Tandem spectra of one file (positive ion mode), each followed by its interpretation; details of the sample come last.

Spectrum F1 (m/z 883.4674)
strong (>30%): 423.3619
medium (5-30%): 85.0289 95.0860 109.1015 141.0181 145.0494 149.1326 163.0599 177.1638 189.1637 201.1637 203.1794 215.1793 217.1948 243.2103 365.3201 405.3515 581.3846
C45H71O17+; most likely C45H70O17 as [M+H]+. No structure assigned. Observed at 400 s.
Peak formulas, by exact mass: m/z 85.0289 C4H5O2+; m/z 95.0860 C7H11+; m/z 109.1015 C8H13+; m/z 141.0181 C6H5O4+; m/z 145.0494 C6H9O4+; m/z 149.1326 C11H17+; m/z 163.0599 C6H11O5+; m/z 177.1638 C13H21+; m/z 189.1637 C14H21+; m/z 201.1637 C15H21+; m/z 203.1794 C15H23+; m/z 215.1793 C16H23+; m/z 217.1948 C16H25+; m/z 243.2103 C18H27+; m/z 365.3201 C27H41+; m/z 405.3515 C30H45+; m/z 423.3619 C30H47O+; m/z 581.3846 C36H53O6+

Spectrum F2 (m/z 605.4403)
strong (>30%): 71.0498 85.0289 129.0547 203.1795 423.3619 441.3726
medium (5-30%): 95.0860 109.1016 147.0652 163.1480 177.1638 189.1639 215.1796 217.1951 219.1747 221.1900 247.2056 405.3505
C36H61O7+; most likely C36H60O7 as [M+H]+. No structure assigned. Observed at 402 s.
Peak formulas, by exact mass: m/z 71.0498 C4H7O+; m/z 85.0289 C4H5O2+; m/z 95.0860 C7H11+; m/z 109.1016 C8H13+; m/z 129.0547 C6H9O3+; m/z 147.0652 C6H11O4+; m/z 163.1480 C12H19+; m/z 177.1638 C13H21+; m/z 189.1639 C14H21+; m/z 203.1795 C15H23+; m/z 215.1796 C16H23+; m/z 217.1951 C16H25+; m/z 219.1747 C15H23O+; m/z 221.1900 C15H25O+; m/z 247.2056 C17H27O+; m/z 423.3619 C30H47O+; m/z 441.3726 C30H49O2+

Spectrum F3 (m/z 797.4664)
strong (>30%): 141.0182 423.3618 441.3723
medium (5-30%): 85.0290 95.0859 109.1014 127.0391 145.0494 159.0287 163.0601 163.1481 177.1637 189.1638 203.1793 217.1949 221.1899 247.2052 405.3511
Tentatively Soyasaponin III, CC1(C)CC(O)C2(C)CCC3(C)C(=CCC4C5(C)CCC(OC6OC(C(=O)O)C(O)C(O)C6OC6OC(CO)C(O)C(O)C6O)C(C)(CO)C5CCC43C)C2C1 or a related isomer (C42H68O14, [M+H]+). Likely class: Prenol lipids. Observed at 404 s.
Peak formulas, by exact mass: m/z 85.0290 C4H5O2+; m/z 95.0859 C7H11+; m/z 109.1014 C8H13+; m/z 127.0391 C6H7O3+; m/z 141.0182 C6H5O4+; m/z 145.0494 C6H9O4+; m/z 159.0287 C6H7O5+; m/z 163.0601 C6H11O5+; m/z 163.1481 C12H19+; m/z 177.1637 C13H21+; m/z 189.1638 C14H21+; m/z 203.1793 C15H23+; m/z 217.1949 C16H25+; m/z 221.1899 C15H25O+; m/z 247.2052 C17H27O+; m/z 405.3511 C30H45+; m/z 423.3618 C30H47O+; m/z 441.3723 C30H49O2+
Chance of each structure for C42H68O14 [M+H]+: Soyasaponin III, CC1(C)CC(O)C2(C)CCC3(C)C(=CCC4C5(C)CCC(OC6OC(C(=O)O)C(O)C(O)C6OC6OC(CO)C(O)C(O)C6O)C(C)(CO)C5CCC43C)C2C1 67%; CC1(C)CC2C3=CCC4C5(C)CCC(OC6OC(C(=O)O)C(O)C(O)C6OC6OC(CO)C(O)C(O)C6O)C(C)(CO)C5CCC4(C)C3(C)CCC2(C)CC1O 7%; something else 26%

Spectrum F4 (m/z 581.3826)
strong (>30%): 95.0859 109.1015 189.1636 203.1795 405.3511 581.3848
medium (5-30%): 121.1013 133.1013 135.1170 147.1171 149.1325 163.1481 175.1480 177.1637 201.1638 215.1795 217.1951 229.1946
Best ion formula, uncertain: C36H53O6+. Observed at 405 s.
Peak formulas, by exact mass: m/z 95.0859 C7H11+; m/z 109.1015 C8H13+; m/z 121.1013 C9H13+; m/z 133.1013 C10H13+; m/z 135.1170 C10H15+; m/z 147.1171 C11H15+; m/z 149.1325 C11H17+; m/z 163.1481 C12H19+; m/z 175.1480 C13H19+; m/z 177.1637 C13H21+; m/z 189.1636 C14H21+; m/z 201.1638 C15H21+; m/z 203.1795 C15H23+; m/z 215.1795 C16H23+; m/z 217.1951 C16H25+; m/z 229.1946 C17H25+; m/z 405.3511 C30H45+; m/z 581.3848 C36H53O6+ (precursor)

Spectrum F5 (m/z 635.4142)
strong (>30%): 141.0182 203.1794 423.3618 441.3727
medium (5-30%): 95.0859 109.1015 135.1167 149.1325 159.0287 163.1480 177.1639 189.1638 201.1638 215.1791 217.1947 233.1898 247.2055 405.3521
C36H59O9+; most likely C36H58O9 as [M+H]+. No structure assigned. Observed at 405 s.
Peak formulas, by exact mass: m/z 95.0859 C7H11+; m/z 109.1015 C8H13+; m/z 135.1167 C10H15+; m/z 141.0182 C6H5O4+; m/z 149.1325 C11H17+; m/z 159.0287 C6H7O5+; m/z 163.1480 C12H19+; m/z 177.1639 C13H21+; m/z 189.1638 C14H21+; m/z 201.1638 C15H21+; m/z 203.1794 C15H23+; m/z 215.1791 C16H23+; m/z 217.1947 C16H25+; m/z 233.1898 C16H25O+; m/z 247.2055 C17H27O+; m/z 405.3521 C30H45+; m/z 423.3618 C30H47O+; m/z 441.3727 C30H49O2+
Chance of each structure for C36H58O9 [M+H]+: soyasapogenol B 3-O-beta-glucuronide, CC1(C)CC(O)C2(C)CCC3(C)C(=CCC4C5(C)CCC(OC6OC(C(=O)O)C(O)C(O)C6O)C(C)(CO)C5CCC43C)C2C1 17%; something else 83%

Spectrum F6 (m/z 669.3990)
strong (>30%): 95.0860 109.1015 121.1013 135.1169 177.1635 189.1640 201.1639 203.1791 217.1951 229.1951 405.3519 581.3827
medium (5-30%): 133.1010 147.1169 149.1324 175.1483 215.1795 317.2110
Best ion formula, uncertain: C39H57O9+. This scan alone may not settle the call. Observed at 407 s.
Peak formulas, by exact mass: m/z 95.0860 C7H11+; m/z 109.1015 C8H13+; m/z 121.1013 C9H13+; m/z 133.1010 C10H13+; m/z 135.1169 C10H15+; m/z 147.1169 C11H15+; m/z 149.1324 C11H17+; m/z 175.1483 C13H19+; m/z 177.1635 C13H21+; m/z 189.1640 C14H21+; m/z 201.1639 C15H21+; m/z 203.1791 C15H23+; m/z 215.1795 C16H23+; m/z 217.1951 C16H25+; m/z 229.1951 C17H25+; m/z 317.2110 C20H29O3+; m/z 405.3519 C30H45+; m/z 581.3827 C36H53O6+ loss of C3H4O3

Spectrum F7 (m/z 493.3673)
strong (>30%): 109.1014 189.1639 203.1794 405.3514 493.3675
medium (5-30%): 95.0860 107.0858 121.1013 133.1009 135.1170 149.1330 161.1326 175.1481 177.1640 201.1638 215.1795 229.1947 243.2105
Best ion formula, uncertain: C33H49O3+. Observed at 407 s.
Peak formulas, by exact mass: m/z 95.0860 C7H11+; m/z 107.0858 C8H11+; m/z 109.1014 C8H13+; m/z 121.1013 C9H13+; m/z 133.1009 C10H13+; m/z 135.1170 C10H15+; m/z 149.1330 C11H17+; m/z 161.1326 C12H17+; m/z 175.1481 C13H19+; m/z 177.1640 C13H21+; m/z 189.1639 C14H21+; m/z 201.1638 C15H21+; m/z 203.1794 C15H23+; m/z 215.1795 C16H23+; m/z 229.1947 C17H25+; m/z 243.2105 C18H27+; m/z 405.3514 C30H45+ loss of C3H4O3; m/z 493.3675 C33H49O3+ (precursor)

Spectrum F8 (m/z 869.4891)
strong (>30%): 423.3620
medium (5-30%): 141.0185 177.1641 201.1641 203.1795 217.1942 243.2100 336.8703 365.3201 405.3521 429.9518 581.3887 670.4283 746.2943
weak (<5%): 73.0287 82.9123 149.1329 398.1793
C45H73O16+; most likely C45H72O16 as [M+H]+. No structure assigned. Observed at 410 s.
Peak formulas, by exact mass: m/z 73.0287 C3H5O2+; m/z 141.0185 C6H5O4+; m/z 149.1329 C11H17+; m/z 177.1641 C13H21+; m/z 201.1641 C15H21+; m/z 203.1795 C15H23+; m/z 217.1942 C16H25+; m/z 243.2100 C18H27+; m/z 365.3201 C27H41+; m/z 405.3521 C30H45+; m/z 423.3620 C30H47O+; m/z 581.3887 C29H57O11+

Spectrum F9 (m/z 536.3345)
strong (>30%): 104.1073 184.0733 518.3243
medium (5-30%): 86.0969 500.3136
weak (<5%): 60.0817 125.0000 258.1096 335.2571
A weak lead: LPC 18:2;O, C26H50NO8P, [M+H]+. Observed at 413 s.
Peak formulas, by exact mass: m/z 86.0969 C5H12N+; m/z 104.1073 C5H14NO+; m/z 184.0733 C5H15NO4P+; m/z 500.3136 C26H47NO6P+ loss of 2 H2O; m/z 518.3243 C26H49NO7P+ loss of H2O

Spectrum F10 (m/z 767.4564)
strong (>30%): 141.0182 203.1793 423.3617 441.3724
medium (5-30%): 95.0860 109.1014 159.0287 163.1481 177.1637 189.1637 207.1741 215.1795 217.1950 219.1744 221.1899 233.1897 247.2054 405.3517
Likely Soyasaponin IV, CC1(C)CC(O)C2(C)CCC3(C)C(=CCC4C5(C)CCC(OC6OC(C(=O)O)C(O)C(O)C6OC6OCC(O)C(O)C6O)C(C)(CO)C5CCC43C)C2C1 or a close isomer (C41H66O13, [M+H]+). Observed at 415 s.
Peak formulas, by exact mass: m/z 95.0860 C7H11+; m/z 109.1014 C8H13+; m/z 141.0182 C6H5O4+; m/z 159.0287 C6H7O5+; m/z 163.1481 C12H19+; m/z 177.1637 C13H21+; m/z 189.1637 C14H21+; m/z 203.1793 C15H23+; m/z 207.1741 C14H23O+; m/z 215.1795 C16H23+; m/z 217.1950 C16H25+; m/z 219.1744 C15H23O+; m/z 221.1899 C15H25O+; m/z 233.1897 C16H25O+; m/z 247.2054 C17H27O+; m/z 405.3517 C30H45+; m/z 423.3617 C30H47O+; m/z 441.3724 C30H49O2+
Chance of each structure for C41H66O13 [M+H]+: Soyasaponin IV, CC1(C)CC(O)C2(C)CCC3(C)C(=CCC4C5(C)CCC(OC6OC(C(=O)O)C(O)C(O)C6OC6OCC(O)C(O)C6O)C(C)(CO)C5CCC43C)C2C1 30%; CC1(C)CC(O)C2(C)CCC3(C)C(=CCC4C5(C)CCC(OC6OC(C(=O)O)C(O)C(O)C6OC6OC(CO)C(O)C6O)C(C)(CO)C5CCC43C)C2C1 5%; something else 65%

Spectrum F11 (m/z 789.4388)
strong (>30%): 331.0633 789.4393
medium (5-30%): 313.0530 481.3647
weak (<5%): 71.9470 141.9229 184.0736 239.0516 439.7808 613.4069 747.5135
Likely Soyasaponin IV, CC1(C)CC(O)C2(C)CCC3(C)C(=CCC4C5(C)CCC(OC6OC(C(=O)O)C(O)C(O)C6OC6OCC(O)C(O)C6O)C(C)(CO)C5CCC43C)C2C1 or a close isomer (C41H66O13, [M+Na]+). Observed at 416 s.
Peak formulas, by exact mass: m/z 239.0516 C9H12NaO6+; m/z 313.0530 C11H14NaO9+; m/z 331.0633 C11H16NaO10+; m/z 481.3647 C30H50NaO3+; m/z 789.4393 C41H66NaO13+ (precursor)
Chance of each structure for C41H66O13 [M+Na]+: Soyasaponin IV, CC1(C)CC(O)C2(C)CCC3(C)C(=CCC4C5(C)CCC(OC6OC(C(=O)O)C(O)C(O)C6OC6OCC(O)C(O)C6O)C(C)(CO)C5CCC43C)C2C1 23%; something else 77%

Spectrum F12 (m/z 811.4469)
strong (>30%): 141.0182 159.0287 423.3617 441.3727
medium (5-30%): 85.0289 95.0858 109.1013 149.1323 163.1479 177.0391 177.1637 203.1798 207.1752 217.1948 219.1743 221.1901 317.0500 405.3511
Likely CC1(C)CC(O)C2(C)CCC3(C)C(=CCC4C5(C)CCC(OC6OC(C(=O)O)C(O)C(O)C6OC6OC(C(=O)O)C(O)C(O)C6O)C(C)(CO)C5CCC43C)C2C1 or a close isomer (C42H66O15, [M+H]+). Observed at 417 s.
Peak formulas, by exact mass: m/z 85.0289 C4H5O2+; m/z 95.0858 C7H11+; m/z 109.1013 C8H13+; m/z 141.0182 C6H5O4+; m/z 149.1323 C11H17+; m/z 159.0287 C6H7O5+; m/z 163.1479 C12H19+; m/z 177.0391 C6H9O6+; m/z 177.1637 C13H21+; m/z 203.1798 C15H23+; m/z 207.1752 C14H23O+; m/z 217.1948 C16H25+; m/z 219.1743 C15H23O+; m/z 221.1901 C15H25O+; m/z 317.0500 C12H13O10+; m/z 405.3511 C30H45+; m/z 423.3617 C30H47O+; m/z 441.3727 C30H49O2+

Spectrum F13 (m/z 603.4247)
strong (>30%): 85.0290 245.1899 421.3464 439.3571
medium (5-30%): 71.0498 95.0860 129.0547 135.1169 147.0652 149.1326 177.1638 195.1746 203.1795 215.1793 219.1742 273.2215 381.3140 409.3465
C36H59O7+; most likely C36H58O7 as [M+H]+. No structure assigned. Likely class: Prenol lipids. Observed at 422 s.
Peak formulas, by exact mass: m/z 71.0498 C4H7O+; m/z 85.0290 C4H5O2+; m/z 95.0860 C7H11+; m/z 129.0547 C6H9O3+; m/z 135.1169 C10H15+; m/z 147.0652 C6H11O4+; m/z 149.1326 C11H17+; m/z 177.1638 C13H21+; m/z 195.1746 C13H23O+; m/z 203.1795 C15H23+; m/z 215.1793 C16H23+; m/z 219.1742 C15H23O+; m/z 245.1899 C17H25O+; m/z 273.2215 C19H29O+; m/z 381.3140 C27H41O+; m/z 409.3465 C29H45O+; m/z 421.3464 C30H45O+; m/z 439.3571 C30H47O2+

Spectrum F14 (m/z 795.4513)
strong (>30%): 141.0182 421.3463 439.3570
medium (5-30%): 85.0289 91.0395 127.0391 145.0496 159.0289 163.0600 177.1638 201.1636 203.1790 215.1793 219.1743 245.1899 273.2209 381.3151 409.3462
C42H67O14+; most likely C42H66O14 as [M+H]+. No structure assigned. Observed at 424 s.
Peak formulas, by exact mass: m/z 85.0289 C4H5O2+; m/z 91.0395 C3H7O3+; m/z 127.0391 C6H7O3+; m/z 141.0182 C6H5O4+; m/z 145.0496 C6H9O4+; m/z 159.0289 C6H7O5+; m/z 163.0600 C6H11O5+; m/z 177.1638 C13H21+; m/z 201.1636 C15H21+; m/z 203.1790 C15H23+; m/z 215.1793 C16H23+; m/z 219.1743 C15H23O+; m/z 245.1899 C17H25O+; m/z 273.2209 C19H29O+; m/z 381.3151 C27H41O+; m/z 409.3462 C29H45O+; m/z 421.3463 C30H45O+; m/z 439.3570 C30H47O2+
Chance of each structure for C42H66O14 [M+H]+: CC1(C)CC(=O)C2(C)CCC3(C)C(=CCC4C5(C)CCC(OC6OC(C(=O)O)C(O)C(O)C6OC6OC(CO)C(O)C(O)C6O)C(C)(CO)C5CCC43C)C2C1 11%; something else 89%

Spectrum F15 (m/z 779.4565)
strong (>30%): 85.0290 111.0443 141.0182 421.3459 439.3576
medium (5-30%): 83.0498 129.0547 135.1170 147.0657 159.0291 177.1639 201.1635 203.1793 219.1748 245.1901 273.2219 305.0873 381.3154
C42H67O13+; most likely C42H66O13 as [M+H]+. No structure assigned. Likely class: Prenol lipids. Observed at 425 s.
Peak formulas, by exact mass: m/z 83.0498 C5H7O+; m/z 85.0290 C4H5O2+; m/z 111.0443 C6H7O2+; m/z 129.0547 C6H9O3+; m/z 135.1170 C10H15+; m/z 141.0182 C6H5O4+; m/z 147.0657 C6H11O4+; m/z 159.0291 C6H7O5+; m/z 177.1639 C13H21+; m/z 201.1635 C15H21+; m/z 203.1793 C15H23+; m/z 219.1748 C15H23O+; m/z 245.1901 C17H25O+; m/z 273.2219 C19H29O+; m/z 305.0873 C12H17O9+; m/z 381.3154 C27H41O+; m/z 421.3459 C30H45O+; m/z 439.3576 C30H47O2+

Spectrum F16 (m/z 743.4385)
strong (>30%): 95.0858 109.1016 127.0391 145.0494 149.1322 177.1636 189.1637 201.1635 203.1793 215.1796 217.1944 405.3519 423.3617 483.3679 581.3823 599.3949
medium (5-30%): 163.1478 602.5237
Low-mass fragments fit 163.1478 C12H19+, 149.1322 C11H17+, 127.0391 C6H7O3+, 109.1016 C8H13+, 95.0858 C7H11+. Ranked ion formulas (unconfirmed): C42H63O11+, score 0.13. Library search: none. Observed at 428 s.

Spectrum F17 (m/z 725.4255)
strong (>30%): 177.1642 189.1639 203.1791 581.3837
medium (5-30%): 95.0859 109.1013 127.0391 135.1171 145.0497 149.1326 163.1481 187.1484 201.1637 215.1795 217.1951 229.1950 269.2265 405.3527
Ranked ion formulas (unconfirmed): C42H61O10+, score 0.73. The first would be C42H60O10 as [M+H]+. If C42H61O10+: fragment formulas: 581.3837 C36H53O6+, 405.3527 C30H45+, 269.2265 C20H29+, 229.1950 C17H25+, 217.1951 C16H25+, 215.1795 C16H23+, 203.1791 C15H23+, 201.1637 C15H21+, 189.1639 C14H21+, 187.1484 C14H19+, 177.1642 C13H21+, 163.1481 C12H19+, 149.1326 C11H17+, 145.0497 C6H9O4+, 135.1171 C10H15+, 127.0391 C6H7O3+, 109.1013 C8H13+, 95.0859 C7H11+. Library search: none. Observed at 428 s.

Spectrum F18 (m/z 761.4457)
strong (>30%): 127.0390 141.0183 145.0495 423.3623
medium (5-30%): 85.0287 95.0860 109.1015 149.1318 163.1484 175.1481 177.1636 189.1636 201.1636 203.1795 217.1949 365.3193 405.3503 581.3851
Best ion formula, uncertain: C42H65O12+. Observed at 430 s.
Peak formulas, by exact mass: m/z 85.0287 C4H5O2+; m/z 95.0860 C7H11+; m/z 109.1015 C8H13+; m/z 127.0390 C6H7O3+; m/z 141.0183 C6H5O4+; m/z 145.0495 C6H9O4+; m/z 149.1318 C11H17+; m/z 163.1484 C12H19+; m/z 175.1481 C13H19+; m/z 177.1636 C13H21+; m/z 189.1636 C14H21+; m/z 201.1636 C15H21+; m/z 203.1795 C15H23+; m/z 217.1949 C16H25+; m/z 365.3193 C27H41+; m/z 405.3503 C30H45+; m/z 423.3623 C30H47O+; m/z 581.3851 C36H53O6+

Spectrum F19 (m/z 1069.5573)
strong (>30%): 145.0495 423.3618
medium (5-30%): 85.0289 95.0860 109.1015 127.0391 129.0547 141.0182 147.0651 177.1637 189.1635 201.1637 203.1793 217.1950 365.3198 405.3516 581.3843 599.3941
Likely Soyasaponin bg, CC1=C(O)C(=O)CC(OC2CC(C)(C)CC3C4=CCC5C6(C)CCC(OC7OC(C(=O)O)C(O)C(O)C7OC7OC(CO)C(O)C(O)C7OC7OC(C)C(O)C(O)C7O)C(C)(CO)C6CCC5(C)C4(C)CCC23C)O1 or a close isomer (C54H84O21, [M+H]+). Observed at 431 s.
Peak formulas, by exact mass: m/z 85.0289 C4H5O2+; m/z 95.0860 C7H11+; m/z 109.1015 C8H13+; m/z 127.0391 C6H7O3+; m/z 129.0547 C6H9O3+; m/z 141.0182 C6H5O4+; m/z 145.0495 C6H9O4+; m/z 147.0651 C6H11O4+; m/z 177.1637 C13H21+; m/z 189.1635 C14H21+; m/z 201.1637 C15H21+; m/z 203.1793 C15H23+; m/z 217.1950 C16H25+; m/z 365.3198 C27H41+; m/z 405.3516 C30H45+; m/z 423.3618 C30H47O+; m/z 599.3941 C36H55O7+
Chance of each structure for C54H84O21 [M+H]+: Soyasaponin bg, CC1=C(O)C(=O)CC(OC2CC(C)(C)CC3C4=CCC5C6(C)CCC(OC7OC(C(=O)O)C(O)C(O)C7OC7OC(CO)C(O)C(O)C7OC7OC(C)C(O)C(O)C7O)C(C)(CO)C6CCC5(C)C4(C)CCC23C)O1 18%; something else 82%

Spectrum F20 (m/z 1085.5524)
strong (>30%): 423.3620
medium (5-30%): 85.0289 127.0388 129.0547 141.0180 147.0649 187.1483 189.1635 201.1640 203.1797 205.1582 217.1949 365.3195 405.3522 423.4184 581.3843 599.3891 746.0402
C54H85O22+; most likely C54H84O22 as [M+H]+. No structure assigned. Observed at 431 s.
Peak formulas, by exact mass: m/z 85.0289 C4H5O2+; m/z 127.0388 C6H7O3+; m/z 129.0547 C6H9O3+; m/z 141.0180 C6H5O4+; m/z 147.0649 C6H11O4+; m/z 187.1483 C14H19+; m/z 189.1635 C14H21+; m/z 201.1640 C15H21+; m/z 203.1797 C15H23+; m/z 205.1582 C14H21O+; m/z 217.1949 C16H25+; m/z 365.3195 C27H41+; m/z 405.3522 C30H45+; m/z 423.3620 C30H47O+; m/z 423.4184 C28H55O2+

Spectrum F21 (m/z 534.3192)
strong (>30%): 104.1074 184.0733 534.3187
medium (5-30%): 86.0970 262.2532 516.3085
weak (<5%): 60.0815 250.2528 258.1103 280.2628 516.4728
Probably PC 18:2, C26H48NO8P, as [M+H]+. Observed at 432 s.
Peak formulas, by exact mass: m/z 86.0970 C5H12N+; m/z 104.1074 C5H14NO+; m/z 184.0733 C5H15NO4P+; m/z 262.2532 C18H32N+; m/z 516.3085 C26H47NO7P+ loss of H2O; m/z 534.3187 C26H49NO8P+ (precursor)

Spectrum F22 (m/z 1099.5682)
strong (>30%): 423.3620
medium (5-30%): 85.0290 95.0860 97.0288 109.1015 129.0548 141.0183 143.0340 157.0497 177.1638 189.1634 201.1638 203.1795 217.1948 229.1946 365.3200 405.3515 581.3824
Best ion formula, uncertain: C55H87O22+. Observed at 436 s.
Peak formulas, by exact mass: m/z 85.0290 C4H5O2+; m/z 95.0860 C7H11+; m/z 97.0288 C5H5O2+; m/z 109.1015 C8H13+; m/z 129.0548 C6H9O3+; m/z 141.0183 C6H5O4+; m/z 143.0340 C6H7O4+; m/z 157.0497 C7H9O4+; m/z 177.1638 C13H21+; m/z 189.1634 C14H21+; m/z 201.1638 C15H21+; m/z 203.1795 C15H23+; m/z 217.1948 C16H25+; m/z 229.1946 C17H25+; m/z 365.3200 C27H41+; m/z 405.3515 C30H45+; m/z 423.3620 C30H47O+

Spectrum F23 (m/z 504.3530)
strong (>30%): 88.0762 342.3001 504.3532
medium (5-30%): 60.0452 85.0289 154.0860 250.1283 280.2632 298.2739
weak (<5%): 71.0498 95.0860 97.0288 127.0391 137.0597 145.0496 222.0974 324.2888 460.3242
Losses from the precursor: C6H10O5 to 342.3001. Ranked ion formulas (unconfirmed): C26H50NO8+, score 0.89. The first would be C26H49NO8 as [M+H]+. If C26H50NO8+: assigned ions: 342.3001 C20H40NO3+, 324.2888 C20H38NO2+, 298.2739 C18H36NO2+, 280.2632 C18H34NO+, 250.1283 C10H20NO6+, 222.0974 C8H16NO6+, 154.0860 C8H12NO2+, 145.0496 C6H9O4+, 137.0597 C8H9O2+, 127.0391 C6H7O3+, 88.0762 C4H10NO+, 85.0289 C4H5O2+, 60.0452 C2H6NO+. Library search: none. Observed at 436 s.

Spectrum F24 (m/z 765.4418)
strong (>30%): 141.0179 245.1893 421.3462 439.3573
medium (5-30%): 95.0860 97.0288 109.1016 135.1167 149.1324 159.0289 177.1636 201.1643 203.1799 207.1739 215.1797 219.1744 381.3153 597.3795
Tentatively CC1(C)CC(=O)C2(C)CCC3(C)C(=CCC4C5(C)CCC(OC6OC(C(=O)O)C(O)C(O)C6OC6OCC(O)C(O)C6O)C(C)(CO)C5CCC43C)C2C1 or a related isomer (C41H64O13, [M+H]+). Likely class: Prenol lipids. Observed at 436 s.
Peak formulas, by exact mass: m/z 95.0860 C7H11+; m/z 97.0288 C5H5O2+; m/z 109.1016 C8H13+; m/z 135.1167 C10H15+; m/z 141.0179 C6H5O4+; m/z 149.1324 C11H17+; m/z 159.0289 C6H7O5+; m/z 177.1636 C13H21+; m/z 201.1643 C15H21+; m/z 203.1799 C15H23+; m/z 207.1739 C14H23O+; m/z 215.1797 C16H23+; m/z 219.1744 C15H23O+; m/z 245.1893 C17H25O+; m/z 381.3153 C27H41O+; m/z 421.3462 C30H45O+; m/z 439.3573 C30H47O2+; m/z 597.3795 C36H53O7+

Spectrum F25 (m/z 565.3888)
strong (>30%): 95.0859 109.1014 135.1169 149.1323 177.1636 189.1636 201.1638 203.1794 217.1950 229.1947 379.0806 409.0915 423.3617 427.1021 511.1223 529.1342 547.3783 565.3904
Best ion formula, uncertain: C36H53O5+. Observed at 438 s.
Peak formulas, by exact mass: m/z 95.0859 C7H11+; m/z 109.1014 C8H13+; m/z 135.1169 C10H15+; m/z 149.1323 C11H17+; m/z 177.1636 C13H21+; m/z 189.1636 C14H21+; m/z 201.1638 C15H21+; m/z 203.1794 C15H23+; m/z 217.1950 C16H25+; m/z 229.1947 C17H25+; m/z 423.3617 C30H47O+; m/z 547.3783 C36H51O4+ loss of H2O; m/z 565.3904 C36H53O5+ (precursor)

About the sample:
Source: Apios americana
Instrument: Orbitrap Fusion
Study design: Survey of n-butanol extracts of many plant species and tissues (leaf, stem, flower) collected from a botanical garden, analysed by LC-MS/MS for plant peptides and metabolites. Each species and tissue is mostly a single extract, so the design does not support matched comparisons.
Setting: botanical garden, adult live plants
Data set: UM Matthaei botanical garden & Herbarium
